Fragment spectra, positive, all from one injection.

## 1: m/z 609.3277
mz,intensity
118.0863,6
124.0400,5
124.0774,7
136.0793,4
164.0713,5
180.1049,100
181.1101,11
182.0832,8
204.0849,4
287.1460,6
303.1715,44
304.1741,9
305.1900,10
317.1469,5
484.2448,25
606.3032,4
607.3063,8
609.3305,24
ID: C33H45N4O7+; most likely C33H44N4O7 as [M+H]+. No structure assigned. Class: Tetrapyrroles and derivatives. Estimated probability 0.83. Eluted at 4.7 min.
Peaks: 609.3305 = precursor; 484.2448 = C26H34N3O6+; 317.1469 = C12H21N4O6+; 287.1460 = C21H19O+; 182.0832 = C9H12NO3+; 180.1049 = C10H14NO2+; 164.0713 = C9H10NO2+; 124.0774 = C7H10NO+; 124.0400 = C6H6NO2+; 118.0863 = C5H12NO2+
Ranked candidates for C33H44N4O7 [M+H]+: CCC1=C(C)C(Cc2[nH]c(Cc3[nH]c(CC4NC(=O)C(C)=C4CCO)c(C)c3CCC(=O)O)c(CCC(=O)O)c2C)NC1=O 30%; CC=C1C(=O)NC(Cc2[nH]c(Cc3[nH]c(=CC4NC(=O)C(C)C4CC)c(=CO)c3CCC(=O)O)c(CCC(=O)O)c2C)C1C 4%; CCC1C(=O)NC(Cc2[nH]c(Cc3[nH]c(C=C4NC(=O)C(C)C4CC)c(C)c3CCC(=O)O)c(CCC(=O)O)c2C)C1=CO 4%; other 62%

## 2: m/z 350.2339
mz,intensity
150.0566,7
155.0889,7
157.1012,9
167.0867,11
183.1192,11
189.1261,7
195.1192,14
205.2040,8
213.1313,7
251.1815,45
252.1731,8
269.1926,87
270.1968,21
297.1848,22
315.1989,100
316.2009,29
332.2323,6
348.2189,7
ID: Tentatively CC(C)(O)c1ccc2c(c1)C(O)CC1C(C)(C(=O)O)CCCC21C or a related isomer (C20H28O4, [M+NH4]+). Estimated probability 0.61. Eluted at 5.1 min.
Peaks: 315.1989 = C20H27O3+; 297.1848 = C20H25O2+; 269.1926 = C19H25O+; 251.1815 = C19H23+; 183.1192 = C14H15+; 167.0867 = C13H11+; 157.1012 = C12H13+; 150.0566 = C8H8NO2+
Ranked candidates for C20H28O4 [M+NH4]+: CC(C)(O)c1ccc2c(c1)C(O)CC1C(C)(C(=O)O)CCCC21C 26%; CC(CO)c1ccc2c(c1)C(O)CC1C(C)(C(=O)O)CCCC21C 12%; 1beta,7beta-Dihydroxydehydroabietic acid, CC(C)c1ccc2c(c1)C(O)CC1C(C)(C(=O)O)CCC(O)C21C 5%; CC(C)(O)c1ccc2c(c1)CCC1C(C)(C(=O)O)CCC(O)C21C 3%; CC(O)(CO)c1ccc2c(c1)CCC1C(C)(C(=O)O)CCCC21C 3%; other 51%

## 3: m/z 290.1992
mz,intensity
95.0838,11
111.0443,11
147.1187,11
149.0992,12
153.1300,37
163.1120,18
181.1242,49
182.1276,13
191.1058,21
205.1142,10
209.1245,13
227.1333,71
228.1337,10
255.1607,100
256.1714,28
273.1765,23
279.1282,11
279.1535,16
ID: Tentative composition C14H28NO5+. Estimated probability 0.81. Eluted at 5.2 min.
Peaks: 255.1607 = C14H23O4+; 181.1242 = C11H17O2+; 163.1120 = C11H15O+; 153.1300 = C10H17O+; 147.1187 = C11H15+; 111.0443 = C6H7O2+

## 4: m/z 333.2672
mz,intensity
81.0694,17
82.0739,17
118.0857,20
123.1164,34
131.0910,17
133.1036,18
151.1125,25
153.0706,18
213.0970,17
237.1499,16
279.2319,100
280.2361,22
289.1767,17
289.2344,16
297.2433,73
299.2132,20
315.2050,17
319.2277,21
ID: Ion formula C18H37O5+; adduct and structure open. A better scan would help confirm this. Some main peaks are unassigned, so the spectrum may be mixed. Eluted at 5.0 min.

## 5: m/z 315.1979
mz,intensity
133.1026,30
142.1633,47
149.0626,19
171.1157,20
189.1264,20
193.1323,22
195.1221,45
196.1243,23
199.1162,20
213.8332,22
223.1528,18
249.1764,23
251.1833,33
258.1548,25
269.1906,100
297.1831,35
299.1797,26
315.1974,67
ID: Tentative composition C20H27O3+. Some main peaks are unassigned, so the spectrum may be mixed. Eluted at 5.1 min.

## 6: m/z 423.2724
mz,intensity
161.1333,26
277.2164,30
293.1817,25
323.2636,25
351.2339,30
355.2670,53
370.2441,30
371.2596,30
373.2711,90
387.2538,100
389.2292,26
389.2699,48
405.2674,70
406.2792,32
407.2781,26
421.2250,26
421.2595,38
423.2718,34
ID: Tentative composition C24H39O6+. A better scan would help confirm this. Eluted at 5.0 min.

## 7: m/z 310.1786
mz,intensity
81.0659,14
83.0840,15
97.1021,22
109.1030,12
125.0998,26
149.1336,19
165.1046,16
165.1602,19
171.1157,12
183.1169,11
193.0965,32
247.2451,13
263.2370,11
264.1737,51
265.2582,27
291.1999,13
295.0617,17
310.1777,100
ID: Tentative composition C15H24N3O4+. A better scan would help confirm this. Eluted at 5.1 min.

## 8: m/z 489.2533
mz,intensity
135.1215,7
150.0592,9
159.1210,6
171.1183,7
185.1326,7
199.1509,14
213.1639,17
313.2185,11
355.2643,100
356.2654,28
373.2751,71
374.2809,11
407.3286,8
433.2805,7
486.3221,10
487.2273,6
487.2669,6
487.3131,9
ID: C24H41O8S+; most likely C24H40O8S as [M+H]+. No structure assigned. Eluted at 4.7 min.

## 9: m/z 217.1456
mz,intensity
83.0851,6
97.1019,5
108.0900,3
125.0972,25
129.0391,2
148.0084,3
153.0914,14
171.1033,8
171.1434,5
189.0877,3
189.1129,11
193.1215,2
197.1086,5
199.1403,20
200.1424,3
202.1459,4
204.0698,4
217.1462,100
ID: Tentatively azelaic acid monoethyl ester, CCOC(=O)CCCCCCCC(=O)O (C11H20O4, [M+H]+). Estimated probability 0.52. Eluted at 5.0 min.
Peaks: 217.1462 = precursor; 189.1129 = C9H17O4+; 171.1033 = C9H15O3+; 153.0914 = C9H13O2+; 125.0972 = C8H13O+; 97.1019 = C7H13+; 83.0851 = C6H11+
Ranked candidates for C11H20O4 [M+H]+: azelaic acid monoethyl ester, CCOC(=O)CCCCCCCC(=O)O 52%; Undecanedioic acid, O=C(O)CCCCCCCCCC(=O)O 3%; other 45%

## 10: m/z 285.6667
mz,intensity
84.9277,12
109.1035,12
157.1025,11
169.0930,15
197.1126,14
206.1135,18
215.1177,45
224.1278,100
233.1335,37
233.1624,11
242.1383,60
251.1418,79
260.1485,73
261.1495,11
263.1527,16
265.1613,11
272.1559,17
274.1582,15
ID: No confident formula. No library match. Eluted at 5.0 min.

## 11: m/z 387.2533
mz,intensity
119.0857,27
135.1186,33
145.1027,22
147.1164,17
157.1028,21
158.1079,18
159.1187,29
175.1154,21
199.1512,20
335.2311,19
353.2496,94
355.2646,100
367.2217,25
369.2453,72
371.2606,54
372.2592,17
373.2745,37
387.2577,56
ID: Tentative composition C24H35O4+. A better scan would help confirm this. Eluted at 5.4 min.

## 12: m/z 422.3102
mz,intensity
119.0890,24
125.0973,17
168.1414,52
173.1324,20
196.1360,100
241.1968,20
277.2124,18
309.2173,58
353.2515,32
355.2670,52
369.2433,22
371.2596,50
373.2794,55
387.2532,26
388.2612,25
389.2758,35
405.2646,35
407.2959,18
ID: Low-mass fragments fit 168.1414 C10H18NO+. Candidate ion formulas, none certain: C25H44NO2S+ (68% of fragment height). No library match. Eluted at 4.8 min.

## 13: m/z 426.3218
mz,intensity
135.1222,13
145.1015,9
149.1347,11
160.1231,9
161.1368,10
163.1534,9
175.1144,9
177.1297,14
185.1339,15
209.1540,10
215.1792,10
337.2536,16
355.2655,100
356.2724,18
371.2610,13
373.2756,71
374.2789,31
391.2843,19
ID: Tentatively cholic acid, CC(CCC(=O)O)C1CCC2C3C(O)CC4CC(O)CCC4(C)C3CC(O)C12C or a related isomer (C24H40O5, [M+NH4]+). Class: Steroids and steroid derivatives. Estimated probability 0.69. Eluted at 5.1 min.
Peaks: 391.2843 = C24H39O4+; 373.2756 = C24H37O3+; 355.2655 = C24H35O2+; 337.2536 = C24H33O+; 215.1792 = C16H23+; 209.1540 = C13H21O2+; 185.1339 = C14H17+; 177.1297 = C12H17O+; 175.1144 = C12H15O+; 149.1347 = C11H17+; 145.1015 = C11H13+
Ranked candidates for C24H40O5 [M+NH4]+: Muricholic acid, CC(CCC(=O)O)C1CCC2C3C(O)C(O)C4CC(O)CCC4(C)C3CCC12C 26%; CC(CCC(=O)O)C1CC2C3C(O)CC4CC(O)CCC4(C)C3CC(O)C2(C)C1 6%; 1,3,12-Trihydroxycholan-24-oic acid, CC(CCC(=O)O)C1CCC2C3CCC4CC(O)CC(O)C4(C)C3CC(O)C12C 4%; 1beta,3alpha,7alpha-Trihydroxy-5beta-cholan-24-oic Acid, CC(CCC(=O)O)C1CCC2C3C(O)CC4CC(O)CC(O)C4(C)C3CCC12C 4%; cholic acid, CC(CCC(=O)O)C1CCC2C3C(O)CC4CC(O)CCC4(C)C3CC(O)C12C 3%; other 57%

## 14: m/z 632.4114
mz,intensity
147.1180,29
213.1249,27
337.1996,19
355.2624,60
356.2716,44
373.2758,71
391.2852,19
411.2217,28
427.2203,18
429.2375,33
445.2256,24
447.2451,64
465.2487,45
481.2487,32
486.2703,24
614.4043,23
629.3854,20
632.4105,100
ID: Mass differences fit H2O to 614.4043. Candidate ion formulas, none certain: C31H58N3O10+ (91% of fragment height). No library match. Eluted at 5.1 min.

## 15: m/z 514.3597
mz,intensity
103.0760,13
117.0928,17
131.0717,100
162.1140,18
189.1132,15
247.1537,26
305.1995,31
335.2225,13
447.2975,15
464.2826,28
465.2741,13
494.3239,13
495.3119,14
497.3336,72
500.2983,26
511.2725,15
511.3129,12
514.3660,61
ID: Mass differences fit NH3 to 497.3336. Candidate ion formulas, none certain: C31H48NO5+ (69% of fragment height). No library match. Eluted at 5.3 min.

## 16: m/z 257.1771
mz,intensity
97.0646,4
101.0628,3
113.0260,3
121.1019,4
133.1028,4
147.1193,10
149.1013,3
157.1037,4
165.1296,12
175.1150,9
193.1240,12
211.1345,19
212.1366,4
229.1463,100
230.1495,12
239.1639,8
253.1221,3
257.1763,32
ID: Mass differences fit C2H4 to 229.1463, C2H6O to 211.1345. Candidate ion formulas, none certain: C14H25O4+ (74% of fragment height). Top candidate: [M+H]+ of C14H24O4. Under C14H25O4+: fragments: 239.1639 C14H23O3+, 229.1463 C12H21O4+, 211.1345 C12H19O3+, 193.1240 C12H17O2+, 175.1150 C12H15O+, 165.1296 C11H17O+, 157.1037 C12H13+, 147.1193 C11H15+, 133.1028 C10H13+. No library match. Eluted at 4.9 min.

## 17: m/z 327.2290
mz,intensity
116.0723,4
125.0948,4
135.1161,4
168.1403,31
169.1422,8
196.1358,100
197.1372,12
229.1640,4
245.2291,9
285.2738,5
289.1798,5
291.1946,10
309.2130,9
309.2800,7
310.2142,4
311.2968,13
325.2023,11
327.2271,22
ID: Tentative composition C17H31N2O4+. Estimated probability 0.58. Eluted at 4.8 min.
Peaks: 327.2271 = precursor; 196.1358 = C11H18NO2+; 168.1403 = C10H18NO+; 135.1161 = C10H15+

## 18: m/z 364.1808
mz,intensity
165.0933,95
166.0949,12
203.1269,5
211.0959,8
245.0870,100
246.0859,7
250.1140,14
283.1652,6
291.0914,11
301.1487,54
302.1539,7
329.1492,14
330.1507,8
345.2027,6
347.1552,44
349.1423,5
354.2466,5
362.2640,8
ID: C16H30NO6S+; most likely C16H26O6S as [M+NH4]+. No structure assigned. Estimated probability 0.88. Eluted at 4.9 min.
Peaks: 347.1552 = C16H27O6S+; 301.1487 = C15H25O4S+; 291.0914 = C12H19O6S+; 250.1140 = C10H20NO4S+; 245.0870 = C11H17O4S+; 211.0959 = C11H15O4+; 165.0933 = C10H13O2+

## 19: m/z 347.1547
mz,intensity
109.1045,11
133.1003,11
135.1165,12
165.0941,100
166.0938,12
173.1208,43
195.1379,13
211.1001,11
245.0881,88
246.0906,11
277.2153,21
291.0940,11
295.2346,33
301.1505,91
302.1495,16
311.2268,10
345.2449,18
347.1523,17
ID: C16H27O6S+; most likely C16H26O6S as [M+H]+. No structure assigned. Estimated probability 0.78. Eluted at 4.9 min.
Peaks: 347.1523 = precursor; 301.1505 = C15H25O4S+; 291.0940 = C12H19O6S+; 245.0881 = C11H17O4S+; 195.1379 = C12H19O2+; 135.1165 = C10H15+; 133.1003 = C10H13+

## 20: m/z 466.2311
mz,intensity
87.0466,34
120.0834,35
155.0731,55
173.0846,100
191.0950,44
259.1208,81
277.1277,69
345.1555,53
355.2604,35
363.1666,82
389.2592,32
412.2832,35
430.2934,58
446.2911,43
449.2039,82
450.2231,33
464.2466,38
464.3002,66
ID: Tentative composition C20H36NO11+. Estimated probability 0.58. Eluted at 4.6 min.
Peaks: 449.2039 = C20H33O11+; 363.1666 = C16H27O9+; 345.1555 = C16H25O8+; 277.1277 = C12H21O7+; 259.1208 = C12H19O6+; 155.0731 = C8H11O3+; 87.0466 = C4H7O2+

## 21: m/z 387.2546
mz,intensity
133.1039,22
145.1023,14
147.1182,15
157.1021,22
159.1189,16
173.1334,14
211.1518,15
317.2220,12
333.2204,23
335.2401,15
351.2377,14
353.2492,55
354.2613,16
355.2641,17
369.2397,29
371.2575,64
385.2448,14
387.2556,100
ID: Tentative composition C24H35O4+. May be an in-source fragment. Eluted at 5.0 min.

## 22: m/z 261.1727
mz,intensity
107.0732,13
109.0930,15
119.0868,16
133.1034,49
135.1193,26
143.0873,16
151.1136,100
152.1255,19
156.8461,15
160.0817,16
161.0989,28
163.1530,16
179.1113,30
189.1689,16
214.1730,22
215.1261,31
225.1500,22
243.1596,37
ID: Candidate ion formulas, none certain: C13H25O5+ (48% of fragment height); C14H21N4O+ (47% of fragment height). Top candidate: [M+H]+ of C13H24O5. Under C13H25O5+: fragment formulas: 243.1596 C13H23O4+, 225.1500 C13H21O3+, 161.0989 C11H13O+, 151.1136 C10H15O+, 143.0873 C11H11+, 135.1193 C10H15+, 133.1034 C10H13+, 119.0868 C9H11+. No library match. Eluted at 4.7 min.

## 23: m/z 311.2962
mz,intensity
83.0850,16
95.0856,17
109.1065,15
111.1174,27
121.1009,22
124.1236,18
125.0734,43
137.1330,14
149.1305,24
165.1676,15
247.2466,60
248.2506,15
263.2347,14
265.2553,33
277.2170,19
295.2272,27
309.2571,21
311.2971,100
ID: Mass differences fit C2H6O to 265.2553. Low-mass fragments fit 111.1174 C8H15+, 83.0850 C6H11+. No confident formula. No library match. Eluted at 4.9 min.

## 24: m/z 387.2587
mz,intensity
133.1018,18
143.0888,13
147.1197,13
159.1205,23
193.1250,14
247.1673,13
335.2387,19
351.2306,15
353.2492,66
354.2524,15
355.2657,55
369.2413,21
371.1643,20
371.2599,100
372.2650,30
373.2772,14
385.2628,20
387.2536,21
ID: Tentative composition C24H35O4+. A better scan would help confirm this. Eluted at 4.7 min.

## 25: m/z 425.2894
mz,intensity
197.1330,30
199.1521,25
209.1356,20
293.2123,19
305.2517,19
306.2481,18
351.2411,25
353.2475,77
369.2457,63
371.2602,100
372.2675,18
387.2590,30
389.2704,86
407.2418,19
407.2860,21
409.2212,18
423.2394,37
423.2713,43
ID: Tentative composition C24H41O6+. Class: Steroids and steroid derivatives. Estimated probability 0.80. Eluted at 4.6 min.
Peaks: 407.2860 = C24H39O5+; 389.2704 = C24H37O4+; 371.2602 = C24H35O3+; 353.2475 = C24H33O2+; 305.2517 = C20H33O2+; 293.2123 = C18H29O3+; 209.1356 = C16H17+; 197.1330 = C15H17+

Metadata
Organism: Mus musculus
Mass spectrometer: maXis
Preparation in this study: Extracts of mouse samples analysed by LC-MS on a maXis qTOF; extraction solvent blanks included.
Run details: genotype: Cd8a knockout; model: MUP-uPA
Title: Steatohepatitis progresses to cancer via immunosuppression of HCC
Tags: HCC, NAFLD, NASH
Accession: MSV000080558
